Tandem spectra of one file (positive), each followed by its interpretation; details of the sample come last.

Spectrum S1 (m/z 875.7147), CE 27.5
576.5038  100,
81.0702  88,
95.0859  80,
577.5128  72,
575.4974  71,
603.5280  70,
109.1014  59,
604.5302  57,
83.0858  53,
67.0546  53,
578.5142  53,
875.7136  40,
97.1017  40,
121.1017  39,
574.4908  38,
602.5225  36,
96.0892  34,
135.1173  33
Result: The ion is C55H96NaO6+. Another ion of the same compound would help confirm this. The spectrum may be mixed. Elutes at 1219 s.

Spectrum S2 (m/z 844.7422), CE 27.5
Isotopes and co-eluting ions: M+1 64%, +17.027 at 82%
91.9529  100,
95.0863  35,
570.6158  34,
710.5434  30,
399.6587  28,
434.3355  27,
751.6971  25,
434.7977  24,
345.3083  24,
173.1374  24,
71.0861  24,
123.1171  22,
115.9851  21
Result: The ion is C53H98NO6+. A better scan would help confirm this. Some main peaks are unassigned, so the spectrum may be mixed. Elutes at 1219 s.

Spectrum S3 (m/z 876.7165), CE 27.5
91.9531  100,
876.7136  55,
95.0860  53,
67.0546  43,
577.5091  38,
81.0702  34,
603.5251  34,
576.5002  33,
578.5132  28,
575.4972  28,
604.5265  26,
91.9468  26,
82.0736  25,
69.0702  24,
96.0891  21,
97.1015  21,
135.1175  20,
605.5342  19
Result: Best ion formula, uncertain: C55H96NaO6+. The selected precursor is its M+1 isotope peak. The spectrum may be mixed. Elutes at 1219 s.

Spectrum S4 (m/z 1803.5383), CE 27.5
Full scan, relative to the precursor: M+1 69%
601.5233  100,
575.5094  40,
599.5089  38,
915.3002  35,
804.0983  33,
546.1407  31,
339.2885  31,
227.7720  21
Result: The ion is C116H204NO12+. Another ion of the same compound would help confirm this. Some main peaks are unassigned, so the spectrum may be mixed. Elutes at 1220 s.

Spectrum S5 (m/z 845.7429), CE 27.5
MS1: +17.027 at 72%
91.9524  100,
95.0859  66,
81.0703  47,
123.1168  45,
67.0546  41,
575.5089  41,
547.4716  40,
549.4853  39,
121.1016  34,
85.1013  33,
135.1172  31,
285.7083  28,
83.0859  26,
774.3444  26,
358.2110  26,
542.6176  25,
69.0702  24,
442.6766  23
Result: Best ion formula, uncertain: C53H98NO6+. The selected precursor is its M+1 isotope peak. Elutes at 1220 s.

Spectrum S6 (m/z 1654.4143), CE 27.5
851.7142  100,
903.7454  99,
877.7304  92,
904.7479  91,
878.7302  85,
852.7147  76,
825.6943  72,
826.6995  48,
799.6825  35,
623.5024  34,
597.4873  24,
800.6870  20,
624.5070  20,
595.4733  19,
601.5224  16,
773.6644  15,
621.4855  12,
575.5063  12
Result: Best ion formula, uncertain: C106H189O12+. Another ion of the same compound would help confirm this. Some main peaks are unassigned, so the spectrum may be mixed. Elutes at 1220 s.

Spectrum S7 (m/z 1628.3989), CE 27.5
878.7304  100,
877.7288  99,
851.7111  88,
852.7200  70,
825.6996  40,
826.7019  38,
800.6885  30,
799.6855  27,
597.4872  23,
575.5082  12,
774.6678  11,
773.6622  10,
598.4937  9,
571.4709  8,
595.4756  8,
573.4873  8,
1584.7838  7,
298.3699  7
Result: Best ion formula, uncertain: C102H188NaO12+. Another ion of the same compound would help confirm this. Some main peaks are unassigned, so the spectrum may be mixed. Elutes at 1220 s.

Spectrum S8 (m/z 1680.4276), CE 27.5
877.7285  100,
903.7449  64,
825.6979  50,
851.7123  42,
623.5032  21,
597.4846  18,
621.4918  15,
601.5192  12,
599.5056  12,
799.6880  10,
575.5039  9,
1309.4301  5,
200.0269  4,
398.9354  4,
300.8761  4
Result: The ion is C106H192NaO12+. Another ion of the same compound would help confirm this. Some main peaks are unassigned, so the spectrum may be mixed. Elutes at 1222 s.

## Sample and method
Instrument: Thermo Q Exactive Orbitrap
Study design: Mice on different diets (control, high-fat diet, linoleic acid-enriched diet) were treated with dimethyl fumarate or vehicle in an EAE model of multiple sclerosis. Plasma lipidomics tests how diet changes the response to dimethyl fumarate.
Run type: pooled QC
Run details: chromatography: Reversed phase; Thermo Acclaim C30 (150 x 2.1mm,3um); material: Blood (plasma)
Title: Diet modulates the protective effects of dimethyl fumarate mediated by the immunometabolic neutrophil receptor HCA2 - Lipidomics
